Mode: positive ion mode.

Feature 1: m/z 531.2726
119.0859[747] [C9H11+] 133.0647[141] [C9H9O+] 135.0807[16] 195.1234[139] [C8H19O5+] 235.1483[30] 237.1650[16] 243.1022[18] 263.1272[88] [C15H19O4+] 307.1188[50] [C16H19O6+] 391.3430[143] 397.2012[96] [C24H29O5+] 408.3679[71] 411.1795[67] [C24H27O6+] 531.2748[999] [precursor].
Best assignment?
Tentative composition C33H39O6+. Another ion of the same compound would help confirm this. Observed at 2.7 min.

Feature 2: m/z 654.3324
337.0244[36] 393.0872[45] [C15H23O8P2+] 469.1176[26] 525.1807[154] [C25H35O8P2+] 581.2421[551] [C29H43O8P2+ (loss of C4H11N)] 637.3040[999] [C33H51O8P2+ (loss of NH3)] 654.3313[194] [precursor].
What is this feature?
Tentatively CC(C)(C)c1ccc(OP2(=O)OCC3(CO2)COP(=O)(Oc2ccc(C(C)(C)C)cc2C(C)(C)C)OC3)c(C(C)(C)C)c1 (C33H50O8P2, [M+NH4]+). Observed at 2.8 min.
Candidates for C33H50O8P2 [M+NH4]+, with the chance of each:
  CC(C)(C)c1ccc(OP2(=O)OCC3(CO2)COP(=O)(Oc2ccc(C(C)(C)C)cc2C(C)(C)C)OC3)c(C(C)(C)C)c1 0.63
  other 0.37

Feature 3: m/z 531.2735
119.0856[661] [C9H11+] 129.0543[14] 133.0642[126] [C9H9O+] 235.1486[20] 263.1288[77] [C15H19O4+] 279.1230[14] 307.1199[50] [C16H19O6+] 397.2017[75] [C24H29O5+] 411.1808[80] [C24H27O6+] 531.2750[999] [precursor].
Annotation?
Tentative composition C33H39O6+. Another ion of the same compound would help confirm this. Observed at 3.1 min.

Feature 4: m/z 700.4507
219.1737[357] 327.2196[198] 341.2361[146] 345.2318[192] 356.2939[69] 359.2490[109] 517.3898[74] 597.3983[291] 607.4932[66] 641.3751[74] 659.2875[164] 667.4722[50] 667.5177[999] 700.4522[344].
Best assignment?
Tentative composition C35H68NNaO9P+. Another ion of the same compound would help confirm this. Observed at 3.2 min.

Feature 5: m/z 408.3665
89.0603[128] 133.0854[201] 149.0232[60] 151.0964[30] 177.1112[60] 195.1225[999] [C8H19O5+] 391.3409[526] [C22H47O5+ (loss of NH3)] 408.3683[258] [precursor].
Annotation?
Tentatively 2-[2-[2-(2-tetradecoxyethoxy)ethoxy]ethoxy]ethanol, CCCCCCCCCCCCCCOCCOCCOCCOCCO or a related isomer (C22H46O5, [M+NH4]+). Likely class: Organooxygen compounds. Observed at 2.6 min.
Candidates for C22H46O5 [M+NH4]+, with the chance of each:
  2-[2-[2-(2-tetradecoxyethoxy)ethoxy]ethoxy]ethanol, CCCCCCCCCCCCCCOCCOCCOCCOCCO 0.51
  other 0.49

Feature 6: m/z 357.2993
67.0559[93] 69.0714[57] 95.0871[56] 121.1018[116] [C9H13+] 135.1158[193] 149.1310[148] 151.1452[63] 247.2419[490] [C18H31+] 265.2524[708] [C18H33O+ (loss of C3H8O3)] 280.0960[91] 283.2603[115] 325.2704[999] 339.2900[818] [C21H39O3+ (loss of H2O)] 357.2992[710] [precursor].
What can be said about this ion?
Tentative composition C21H41O4+. This scan alone may not settle the call. Observed at 2.9 min.

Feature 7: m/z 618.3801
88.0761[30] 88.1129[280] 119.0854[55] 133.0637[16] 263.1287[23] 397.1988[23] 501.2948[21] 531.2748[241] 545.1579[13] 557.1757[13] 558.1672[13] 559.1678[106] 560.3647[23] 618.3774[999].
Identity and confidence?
Fragments with one fitting formula: 119.0854 C9H11+, 88.1129 C5H14N+, 88.0761 C4H10NO+. Formula: undetermined. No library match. Observed at 2.7 min.

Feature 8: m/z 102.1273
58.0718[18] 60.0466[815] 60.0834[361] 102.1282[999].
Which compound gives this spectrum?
Tentative composition C6H16N+. Observed at 3.0 min.

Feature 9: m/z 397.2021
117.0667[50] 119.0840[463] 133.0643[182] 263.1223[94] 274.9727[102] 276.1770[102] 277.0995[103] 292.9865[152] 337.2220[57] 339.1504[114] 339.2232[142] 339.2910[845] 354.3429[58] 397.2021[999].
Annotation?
The ion is C24H29O5+. This scan alone may not settle the call. Much of the strong signal is not assigned to this ion. Observed at 3.0 min.

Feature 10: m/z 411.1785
133.0684[24] 149.0229[999] [C8H5O3+] 167.0339[113] [C8H7O4+] 209.0819[20] 279.1645[116] 329.2483[50] 391.2846[127] 391.3087[82] 391.3629[27].
Best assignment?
Tentative composition C24H27O6+. This scan alone may not settle the call. Observed at 3.1 min.
Candidates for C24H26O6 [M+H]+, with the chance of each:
  CC(=CCc1c(O)ccc(C(=O)C=Cc2ccc(O)cc2)c1O)CCC1OCCO1 0.24
  other 0.76

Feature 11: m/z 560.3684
104.1078[24] [C5H14NO+] 146.9814[18] [C2H5NaO4P+] 184.0720[14] 355.3200[31] [C22H43O3+] 501.2941[362] [C24H47NaO7P+ (loss of C3H9N)] 510.3898[274] 558.5780[7] 560.3671[999] [precursor].
What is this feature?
Tentatively the lipid LPC 19:0 (C27H56NO7P, [M+Na]+). Observed at 2.9 min.

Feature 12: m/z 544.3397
146.9812[48] [C2H5NaO4P+] 184.0731[222] 313.2796[70] 413.2701[145] 415.2230[54] [C19H37NaO6P+] 434.2588[55] 459.2500[419] [C21H41NaO7P+ (loss of C5H11N)] 478.3317[43] [C24H49NO6P+ (loss of C2H3NaO)] 484.1166[44] 485.2480[56] 485.2615[102] 496.3362[565] 518.3199[999] [C24H50NNaO7P+ (loss of C2H2)] 544.3389[754] [precursor].
What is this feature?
Tentatively the lipid LPC 18:1 (C26H52NO7P, [M+Na]+). This scan alone may not settle the call. Observed at 3.2 min.

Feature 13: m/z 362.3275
57.0715[54] 71.0860[36] 81.0704[28] 83.0860[22] 85.1026[22] 95.0854[45] [C7H11+] 123.1161[25] 235.2406[22] 253.2511[262] 271.2625[50] [C17H35O2+ (loss of C3H9NO2)] 327.2883[999] [C20H39O3+ (loss of H2O + NH3)] 345.2990[506] [C20H41O4+ (loss of NH3)] 351.3061[341] 362.3263[77] [precursor].
Identity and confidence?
Probably MG 17:0, C20H40O4, as [M+NH4]+. Observed at 3.2 min.

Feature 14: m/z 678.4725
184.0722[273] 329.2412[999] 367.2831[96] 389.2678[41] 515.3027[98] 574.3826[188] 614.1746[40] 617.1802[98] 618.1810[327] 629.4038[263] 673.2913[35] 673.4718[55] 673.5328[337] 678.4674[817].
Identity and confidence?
Tentative composition C35H69NO9P+. This scan alone may not settle the call. Observed at 3.2 min.

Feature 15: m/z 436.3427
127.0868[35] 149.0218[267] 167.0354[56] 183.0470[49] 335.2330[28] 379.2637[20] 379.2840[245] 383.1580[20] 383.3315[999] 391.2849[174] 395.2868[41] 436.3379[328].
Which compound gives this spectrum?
Tentative composition C26H46NO4+. This scan alone may not settle the call. Much of the strong signal is not assigned to this ion. Observed at 3.0 min.

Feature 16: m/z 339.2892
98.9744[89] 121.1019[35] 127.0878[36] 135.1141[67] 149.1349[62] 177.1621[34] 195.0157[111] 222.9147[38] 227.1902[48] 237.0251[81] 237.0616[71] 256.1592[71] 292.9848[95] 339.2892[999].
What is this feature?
Fragments with one fitting formula: 121.1019 C9H13+. Formula: undetermined. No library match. Observed at 2.9 min.

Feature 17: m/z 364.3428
89.0602[153] 133.0855[75] 151.0964[999] [C6H15O4+] 347.3153[343] [C20H43O4+ (loss of NH3)] 364.3413[235] [precursor].
What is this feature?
Likely 2-[2-(2-tetradecoxyethoxy)ethoxy]ethanol, CCCCCCCCCCCCCCOCCOCCOCCO or a close isomer (C20H42O4, [M+NH4]+). Likely class: Organooxygen compounds. Observed at 2.8 min.
Candidates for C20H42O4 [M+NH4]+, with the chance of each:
  2-[2-(2-tetradecoxyethoxy)ethoxy]ethanol, CCCCCCCCCCCCCCOCCOCCOCCO 0.72
  other 0.28

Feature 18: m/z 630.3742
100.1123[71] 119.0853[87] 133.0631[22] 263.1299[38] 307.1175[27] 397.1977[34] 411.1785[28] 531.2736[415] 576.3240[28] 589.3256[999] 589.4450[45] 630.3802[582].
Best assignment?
Fragments with one fitting formula: 119.0853 C9H11+, 100.1123 C6H14N+. Formula: undetermined. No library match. Observed at 2.8 min.

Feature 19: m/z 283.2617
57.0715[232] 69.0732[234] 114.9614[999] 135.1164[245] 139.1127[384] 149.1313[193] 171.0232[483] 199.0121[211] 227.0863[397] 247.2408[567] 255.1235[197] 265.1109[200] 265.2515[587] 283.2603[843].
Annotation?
Precursor loses H2O to 265.2515, 2 H2O to 247.2408. Formula: undetermined. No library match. Observed at 3.1 min.

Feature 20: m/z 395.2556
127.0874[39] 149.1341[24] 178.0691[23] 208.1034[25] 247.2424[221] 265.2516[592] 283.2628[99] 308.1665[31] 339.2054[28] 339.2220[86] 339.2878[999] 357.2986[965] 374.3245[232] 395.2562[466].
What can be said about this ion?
The ion is C21H40KO4+. Another ion of the same compound would help confirm this. Observed at 3.0 min.

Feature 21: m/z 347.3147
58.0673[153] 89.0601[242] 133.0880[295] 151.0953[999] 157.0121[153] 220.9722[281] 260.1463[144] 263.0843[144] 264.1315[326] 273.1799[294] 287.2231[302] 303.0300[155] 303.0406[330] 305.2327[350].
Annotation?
Tentative composition C20H43O4+. Observed at 2.8 min.

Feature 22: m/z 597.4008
184.0720[42] [C7H10N3O3+] 219.1741[999] [C15H23O+] 552.4030[199] [C33H52N4O3+•] 580.3760[46] [C34H50N3O5+ (loss of NH3)] 597.4025[428] [precursor].
What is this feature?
Tentatively Cn1c(=O)n(Cc2cc(C(C)(C)C)c(O)c(C(C)(C)C)c2)c(=O)n(Cc2cc(C(C)(C)C)c(O)c(C(C)(C)C)c2)c1=O (C34H49N3O5, [M+NH4]+). Another ion of the same compound would help confirm this. Observed at 3.2 min.

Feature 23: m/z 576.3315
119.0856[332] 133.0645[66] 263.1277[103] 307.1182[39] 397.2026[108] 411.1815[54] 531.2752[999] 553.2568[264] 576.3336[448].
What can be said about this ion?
Precursor loses C2H7N to 531.2752. Fragments with one fitting formula: 119.0856 C9H11+. Tentative formulas, best first: C35H46NO6+ 0.40; C28H51NO9P+ 0.19. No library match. Observed at 2.8 min.

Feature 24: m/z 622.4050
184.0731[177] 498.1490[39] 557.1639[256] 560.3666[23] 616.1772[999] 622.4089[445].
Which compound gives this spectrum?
Tentative composition C31H61NO9P+. This scan alone may not settle the call. Much of the strong signal is not assigned to this ion. Observed at 2.9 min.

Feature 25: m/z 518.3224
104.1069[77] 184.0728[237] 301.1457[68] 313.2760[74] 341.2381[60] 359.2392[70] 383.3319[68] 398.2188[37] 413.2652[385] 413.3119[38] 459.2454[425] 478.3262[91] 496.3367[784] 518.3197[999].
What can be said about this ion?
Tentative composition C24H50NNaO7P+. Observed at 3.2 min.

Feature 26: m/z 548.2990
119.0854[377] [C9H11+] 133.0640[80] [C9H9O+] 229.0033[59] 263.1290[98] [C15H19O4+] 307.1182[44] [C16H19O6+] 397.2021[92] [C24H29O5+] 411.1814[95] [C24H27O6+] 435.1706[122] [C25H25NO6+•] 531.2737[999] [C33H39O6+ (loss of NH3)] 531.3134[22] 545.2831[39].
What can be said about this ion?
C33H42NO6+; most likely C33H38O6 as [M+NH4]+. No structure assigned. Observed at 3.1 min.

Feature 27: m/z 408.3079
81.0196[111] 149.0231[707] 164.1044[76] [C8H15NNaO+] 167.0343[103] 178.1201[100] [C9H17NNaO+] 206.1512[109] [C11H21NNaO+] 220.1678[99] [C12H23NNaO+] 221.1752[206] [C11H25O4+] 236.1621[479] [C12H23NNaO2+] 250.1780[999] [C13H25NNaO2+] 266.1727[286] [C13H25NNaO3+] 362.3029[247] [C21H41NNaO2+ (loss of CH2O2)] 391.2856[315] 408.3098[654] [precursor].
Annotation?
Tentative composition C22H43NNaO4+. Observed at 3.3 min.

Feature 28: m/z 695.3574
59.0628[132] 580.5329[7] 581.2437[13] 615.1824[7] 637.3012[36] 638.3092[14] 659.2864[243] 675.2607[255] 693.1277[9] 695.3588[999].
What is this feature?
Tentative composition C35H57N2O8P2+. Another ion of the same compound would help confirm this. Observed at 2.7 min.

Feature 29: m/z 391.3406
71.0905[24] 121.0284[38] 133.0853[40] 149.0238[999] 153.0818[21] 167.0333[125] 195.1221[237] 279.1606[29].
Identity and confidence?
The ion is C22H47O5+. This scan alone may not settle the call. Observed at 2.6 min.

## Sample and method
Organism: Mus musculus
Preparation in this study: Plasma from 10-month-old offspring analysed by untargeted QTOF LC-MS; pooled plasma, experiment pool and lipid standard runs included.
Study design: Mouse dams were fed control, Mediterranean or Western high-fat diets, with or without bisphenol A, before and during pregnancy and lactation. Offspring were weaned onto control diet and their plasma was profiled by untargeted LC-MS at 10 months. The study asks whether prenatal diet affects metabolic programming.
Treatment: maternal control diet plus BPA
Material: plasma
Time: 10 months
Dataset: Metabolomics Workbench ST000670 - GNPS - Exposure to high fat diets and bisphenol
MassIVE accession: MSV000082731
